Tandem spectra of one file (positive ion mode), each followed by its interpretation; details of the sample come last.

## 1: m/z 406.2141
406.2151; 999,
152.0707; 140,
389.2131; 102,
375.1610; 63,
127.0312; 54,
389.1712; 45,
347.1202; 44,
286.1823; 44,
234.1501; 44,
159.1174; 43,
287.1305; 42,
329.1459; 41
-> Best ion formula, uncertain: C23H33ClNO3+. This ion alone may not settle the call. Retention 8.6 min.

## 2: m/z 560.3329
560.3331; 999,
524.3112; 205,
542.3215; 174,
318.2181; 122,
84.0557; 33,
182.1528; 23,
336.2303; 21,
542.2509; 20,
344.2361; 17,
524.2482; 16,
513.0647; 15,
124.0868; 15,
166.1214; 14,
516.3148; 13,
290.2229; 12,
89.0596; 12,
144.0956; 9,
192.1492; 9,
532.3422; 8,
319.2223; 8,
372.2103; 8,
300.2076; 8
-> Best ion formula, uncertain: C30H46N3O7+. Retention 9.8 min.
Annotated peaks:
84.0557 C3H6N3+
124.0868 C6H10N3+
192.1492 C11H18N3+
290.2229 C17H28N3O+
318.2181 C18H28N3O2+
336.2303 C20H32O4+•
524.3112 C30H42N3O5+ loss of 2 H2O
542.3215 C30H44N3O6+ loss of H2O
560.3331 C30H46N3O7+ precursor

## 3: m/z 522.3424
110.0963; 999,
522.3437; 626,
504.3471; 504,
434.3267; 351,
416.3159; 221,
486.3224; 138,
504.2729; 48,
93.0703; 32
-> Ion C29H48NO7+, likely [M+H]+ of C29H47NO7; structure open. This scan alone may not settle the call. Retention 9.7 min.
Annotated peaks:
110.0963 C7H12N+
416.3159 C26H42NO3+
434.3267 C26H44NO4+ loss of C3H4O3
486.3224 C29H44NO5+ loss of 2 H2O
522.3437 C29H48NO7+ precursor

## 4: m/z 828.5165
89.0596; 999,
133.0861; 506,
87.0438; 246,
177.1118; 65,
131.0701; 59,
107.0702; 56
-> Tentatively OCCOCCOCCOCCOCCOCCOCCOCCOCCOCCOCCOCCOCCOCCOCCOCCOCCOCCO (C36H74O19, [M+NH4]+). Likely class: Organooxygen compounds. Retention 8.5 min.
Annotated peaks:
87.0438 C4H7O2+
89.0596 C4H9O2+
107.0702 C4H11O3+
131.0701 C6H11O3+
133.0861 C6H13O3+
177.1118 C8H17O4+
Possible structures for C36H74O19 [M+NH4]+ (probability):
OCCOCCOCCOCCOCCOCCOCCOCCOCCOCCOCCOCCOCCOCCOCCOCCOCCOCCO (69%)
not listed (31%)

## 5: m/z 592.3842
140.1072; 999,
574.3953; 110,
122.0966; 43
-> Best ion formula, uncertain: C33H54NO8+. This scan alone may not settle the call. Retention 9.8 min.
Annotated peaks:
122.0966 C8H12N+
140.1072 C8H14NO+

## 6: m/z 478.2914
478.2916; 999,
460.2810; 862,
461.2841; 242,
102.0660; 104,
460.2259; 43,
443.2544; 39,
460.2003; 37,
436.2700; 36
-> Ion C25H40N3O6+, likely [M+H]+ of C25H39N3O6; structure open. Retention 8.5 min.
Annotated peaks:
102.0660 C3H8N3O+
436.2700 C24H38NO6+ loss of CH2N2
443.2544 C25H35N2O5+ loss of H2O + NH3
460.2810 C25H38N3O5+ loss of H2O
478.2916 C25H40N3O6+ precursor

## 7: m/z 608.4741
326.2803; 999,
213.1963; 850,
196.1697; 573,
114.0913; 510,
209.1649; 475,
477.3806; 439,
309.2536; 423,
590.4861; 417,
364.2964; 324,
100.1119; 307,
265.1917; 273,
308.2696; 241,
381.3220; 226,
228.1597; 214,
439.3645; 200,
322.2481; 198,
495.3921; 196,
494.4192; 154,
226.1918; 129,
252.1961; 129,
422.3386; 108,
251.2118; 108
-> Ion C33H62N5O5+, likely [M+H]+ of C33H61N5O5; structure open. This scan alone may not settle the call. Retention 9.8 min.
Annotated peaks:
100.1119 C6H14N+
114.0913 C6H12NO+
196.1697 C12H22NO+
209.1649 C12H21N2O+
213.1963 C12H25N2O+
226.1918 C12H24N3O+
228.1597 C12H22NO3+
251.2118 C15H27N2O+
252.1961 C15H26NO2+
265.1917 C15H25N2O2+
308.2696 C18H34N3O+
309.2536 C18H33N2O2+
322.2481 C18H32N3O2+
326.2803 C18H36N3O2+
364.2964 C21H38N3O2+
381.3220 C21H41N4O2+
422.3386 C24H44N3O3+
439.3645 C24H47N4O3+
477.3806 C27H49N4O3+
494.4192 C30H56NO4+

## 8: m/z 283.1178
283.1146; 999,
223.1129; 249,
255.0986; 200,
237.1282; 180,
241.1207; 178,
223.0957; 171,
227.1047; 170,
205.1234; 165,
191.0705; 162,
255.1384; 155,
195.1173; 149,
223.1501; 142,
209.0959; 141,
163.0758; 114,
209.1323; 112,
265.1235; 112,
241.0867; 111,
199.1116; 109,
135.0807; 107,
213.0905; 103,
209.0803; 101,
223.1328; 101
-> Best ion formula, uncertain: C14H19O6+. Retention 9.4 min.

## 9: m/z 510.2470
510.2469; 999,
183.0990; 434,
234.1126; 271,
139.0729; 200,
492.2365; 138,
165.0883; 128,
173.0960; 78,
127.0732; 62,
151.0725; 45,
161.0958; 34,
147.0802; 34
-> Best ion formula, uncertain: C25H32N7O5+. Retention 9.5 min.
Annotated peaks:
147.0802 C10H11O+
161.0958 C11H13O+
165.0883 C6H9N6+
173.0960 C12H13O+
183.0990 C6H11N6O+
234.1126 C13H16NO3+
492.2365 C25H30N7O4+ loss of H2O
510.2469 C25H32N7O5+ precursor
Possible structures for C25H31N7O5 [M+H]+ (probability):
CC(C)(c1ccc(OCC(O)CNc2nc(N)nc(N)n2)cc1)c1ccc(OCC2CNC(=O)O2)cc1 (in silico) (19%)
not listed (81%)

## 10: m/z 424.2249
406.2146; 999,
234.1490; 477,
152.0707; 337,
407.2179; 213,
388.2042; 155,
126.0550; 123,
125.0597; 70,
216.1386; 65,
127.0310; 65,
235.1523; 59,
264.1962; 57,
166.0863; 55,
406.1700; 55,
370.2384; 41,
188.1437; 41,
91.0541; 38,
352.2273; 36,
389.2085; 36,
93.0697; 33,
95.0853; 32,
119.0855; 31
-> Ion C23H35ClNO4+, likely [M+H]+ of C23H34ClNO4; structure open. Retention 8.6 min.
Annotated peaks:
125.0597 C7H9O2+
126.0550 C6H8NO2+
127.0310 C7H8Cl+
152.0707 C8H10NO2+
166.0863 C9H12NO2+
188.1437 C13H18N+
216.1386 C14H18NO+
234.1490 C14H20NO2+
264.1962 C16H26NO2+
370.2384 C23H32NO3+ loss of H3ClO
388.2042 C23H31ClNO2+ loss of 2 H2O
406.2146 C23H33ClNO3+ loss of H2O

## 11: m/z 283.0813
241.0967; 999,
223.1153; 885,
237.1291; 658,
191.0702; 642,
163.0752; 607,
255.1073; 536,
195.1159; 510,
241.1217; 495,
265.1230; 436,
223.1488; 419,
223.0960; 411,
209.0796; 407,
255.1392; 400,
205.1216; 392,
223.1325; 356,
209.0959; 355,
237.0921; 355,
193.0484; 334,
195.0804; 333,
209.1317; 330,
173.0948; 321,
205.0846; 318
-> Reads as calcium adduct ion (CaC8H18N3O4Na+). Retention 9.3 min.

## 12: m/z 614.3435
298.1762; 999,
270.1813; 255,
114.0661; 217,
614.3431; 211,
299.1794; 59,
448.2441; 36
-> Ranked ion formulas (unconfirmed): C33H48N3O8+ (96% of fragment height). The first would be C33H47N3O8 as [M+H]+. Under C33H48N3O8+: fragment formulas: 298.1762 C14H24N3O4+, 270.1813 C13H24N3O3+, 114.0661 C4H8N3O+. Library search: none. Retention 9.2 min.

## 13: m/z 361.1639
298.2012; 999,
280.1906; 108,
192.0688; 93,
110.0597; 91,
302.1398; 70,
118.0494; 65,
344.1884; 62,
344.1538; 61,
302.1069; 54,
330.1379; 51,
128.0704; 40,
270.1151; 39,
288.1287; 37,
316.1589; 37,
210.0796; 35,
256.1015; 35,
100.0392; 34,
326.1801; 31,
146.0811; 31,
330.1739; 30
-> Low-mass fragments fit 118.0494 C4H8NO3+, 110.0597 C6H8NO+. No confident formula. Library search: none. Retention 9.7 min.

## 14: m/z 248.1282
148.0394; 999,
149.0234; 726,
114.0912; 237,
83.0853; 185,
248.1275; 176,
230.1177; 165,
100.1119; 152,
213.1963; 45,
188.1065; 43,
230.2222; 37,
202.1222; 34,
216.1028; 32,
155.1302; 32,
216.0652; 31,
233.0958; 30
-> [M+H]+ of C14H17NO3, probably 2-(cyclohexylcarbamoyl)benzoic acid, O=C(O)c1ccccc1C(=O)NC1CCCCC1. Likely class: Benzene and substituted derivatives. Retention 9.2 min.
Annotated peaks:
83.0853 C6H11+ (*C1CCCCC1)
100.1119 C6H14N+ (*NC1CCCCC1)
114.0912 C6H12NO+
148.0394 C8H6NO2+
149.0234 C8H5O3+ (*C(=O)c1ccccc1C(=O)O)
188.1065 C12H14NO+ loss of C2H4O2
230.1177 C14H16NO2+ loss of H2O
248.1275 C14H18NO3+ precursor
Possible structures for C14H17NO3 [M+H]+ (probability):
2-(cyclohexylcarbamoyl)benzoic acid, O=C(O)c1ccccc1C(=O)NC1CCCCC1 (74%)
not listed (26%)

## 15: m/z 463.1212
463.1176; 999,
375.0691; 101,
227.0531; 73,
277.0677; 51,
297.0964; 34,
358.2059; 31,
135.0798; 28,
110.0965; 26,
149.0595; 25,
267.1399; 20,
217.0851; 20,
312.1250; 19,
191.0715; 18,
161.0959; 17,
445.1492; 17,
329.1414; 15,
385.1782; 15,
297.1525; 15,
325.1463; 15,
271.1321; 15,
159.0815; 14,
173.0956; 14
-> Low-mass fragments fit 110.0965 C7H12N+. No confident formula. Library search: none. Retention 9.7 min.

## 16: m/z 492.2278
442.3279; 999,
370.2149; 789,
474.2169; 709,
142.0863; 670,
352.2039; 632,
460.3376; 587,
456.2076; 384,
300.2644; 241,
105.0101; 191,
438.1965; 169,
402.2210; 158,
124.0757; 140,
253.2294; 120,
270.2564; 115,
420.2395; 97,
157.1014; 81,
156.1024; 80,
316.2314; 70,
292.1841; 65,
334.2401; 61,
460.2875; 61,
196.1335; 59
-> Precursor loses H2O to 474.2169, 2 H2O to 456.2076, 3 H2O to 438.1965. Low-mass fragments fit 157.1014 C12H13+, 156.1024 C8H14NO2+, 142.0863 C7H12NO2+, 124.0757 C7H10NO+. No confident formula. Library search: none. Retention 9.4 min.

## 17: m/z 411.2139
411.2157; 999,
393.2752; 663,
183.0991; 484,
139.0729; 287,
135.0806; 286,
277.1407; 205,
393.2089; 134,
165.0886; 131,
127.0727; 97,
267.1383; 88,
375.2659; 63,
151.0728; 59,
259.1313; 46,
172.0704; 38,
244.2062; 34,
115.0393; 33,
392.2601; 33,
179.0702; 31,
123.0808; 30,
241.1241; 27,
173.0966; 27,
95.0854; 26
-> Ion C21H27N6O3+, likely [M+H]+ of C21H26N6O3; structure open. Likely class: Benzene and substituted derivatives. This scan alone may not settle the call. Retention 8.9 min.
Annotated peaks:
115.0393 C5H7O3+
123.0808 C8H11O+
135.0806 C9H11O+
165.0886 C6H9N6+
173.0966 C12H13O+
179.0702 C10H11O3+
183.0991 C6H11N6O+
277.1407 C12H17N6O2+
411.2157 C21H27N6O3+ precursor
Possible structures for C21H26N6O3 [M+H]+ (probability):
CC(C)(c1ccc(O)cc1)c1ccc(OCC(O)CNc2nc(N)nc(N)n2)cc1 (in silico) (17%)
not listed (83%)

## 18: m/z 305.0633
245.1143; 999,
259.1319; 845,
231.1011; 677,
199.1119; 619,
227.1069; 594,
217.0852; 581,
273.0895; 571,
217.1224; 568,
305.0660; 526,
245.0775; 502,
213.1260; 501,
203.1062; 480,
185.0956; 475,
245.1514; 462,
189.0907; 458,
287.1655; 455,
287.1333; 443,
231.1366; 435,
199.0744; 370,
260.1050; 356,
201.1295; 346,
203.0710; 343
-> Composition C13H14NaO7+; not identified further. This ion alone may not settle the call. Retention 9.3 min.

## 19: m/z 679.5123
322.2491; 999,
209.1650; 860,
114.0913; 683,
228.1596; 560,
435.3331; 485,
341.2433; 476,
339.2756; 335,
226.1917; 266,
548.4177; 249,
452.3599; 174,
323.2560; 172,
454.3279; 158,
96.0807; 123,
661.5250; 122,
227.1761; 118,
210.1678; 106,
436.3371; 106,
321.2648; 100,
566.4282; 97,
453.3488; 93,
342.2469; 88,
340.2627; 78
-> Best ion formula, uncertain: C36H67N6O6+. This scan alone may not settle the call. Retention 8.4 min.
Annotated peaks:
96.0807 C6H10N+
114.0913 C6H12NO+
209.1650 C12H21N2O+
226.1917 C12H24N3O+
227.1761 C12H23N2O2+
228.1596 C12H22NO3+
321.2648 C18H33N4O+
322.2491 C18H32N3O2+
323.2560 C16H31N6O+
339.2756 C18H35N4O2+
340.2627 C23H34NO+
341.2433 C18H33N2O4+
435.3331 C24H43N4O3+
452.3599 C24H46N5O3+
454.3279 C24H44N3O5+
548.4177 C30H54N5O4+
566.4282 C30H56N5O5+

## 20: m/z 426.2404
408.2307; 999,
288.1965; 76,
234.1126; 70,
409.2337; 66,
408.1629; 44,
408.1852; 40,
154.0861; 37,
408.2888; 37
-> Tentatively CC(=CCC1CCCC2(CCCC2C(C)C=CC(O)C=C(Cl)CCO)N1)C(=O)O (C23H36ClNO4, [M+H]+). Retention 9.4 min.
Annotated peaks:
234.1126 C13H16NO3+
288.1965 C18H26NO2+
408.2307 C23H35ClNO3+ loss of H2O
Possible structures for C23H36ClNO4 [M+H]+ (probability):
CC(=CCC1CCCC2(CCCC2C(C)C=CC(O)C=C(Cl)CCO)N1)C(=O)O (52%)
not listed (48%)

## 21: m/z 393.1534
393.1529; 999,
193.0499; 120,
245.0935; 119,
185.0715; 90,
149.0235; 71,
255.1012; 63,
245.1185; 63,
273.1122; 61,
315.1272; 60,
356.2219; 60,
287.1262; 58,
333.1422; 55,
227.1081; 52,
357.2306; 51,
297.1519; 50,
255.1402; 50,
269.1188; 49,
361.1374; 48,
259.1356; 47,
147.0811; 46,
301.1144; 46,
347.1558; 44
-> Best ion formula, uncertain: C18H26NaO8+. This scan alone may not settle the call. Retention 9.8 min.

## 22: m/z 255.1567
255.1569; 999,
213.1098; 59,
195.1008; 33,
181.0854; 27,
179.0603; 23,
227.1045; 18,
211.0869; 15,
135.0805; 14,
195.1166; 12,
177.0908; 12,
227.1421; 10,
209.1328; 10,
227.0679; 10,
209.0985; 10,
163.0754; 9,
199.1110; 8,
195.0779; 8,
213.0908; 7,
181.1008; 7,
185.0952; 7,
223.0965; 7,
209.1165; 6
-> Precursor loses C3H6 to 213.1098. No confident formula. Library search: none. Retention 9.5 min.

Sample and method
Source given for the study: environmental samples
Instrument: Q Exactive
Preparation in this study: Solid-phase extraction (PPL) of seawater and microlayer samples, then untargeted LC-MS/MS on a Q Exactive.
Material: total organic matter
Setting: seaspray mesocosm
Extract: solid-phase extraction (PPL)
Dataset: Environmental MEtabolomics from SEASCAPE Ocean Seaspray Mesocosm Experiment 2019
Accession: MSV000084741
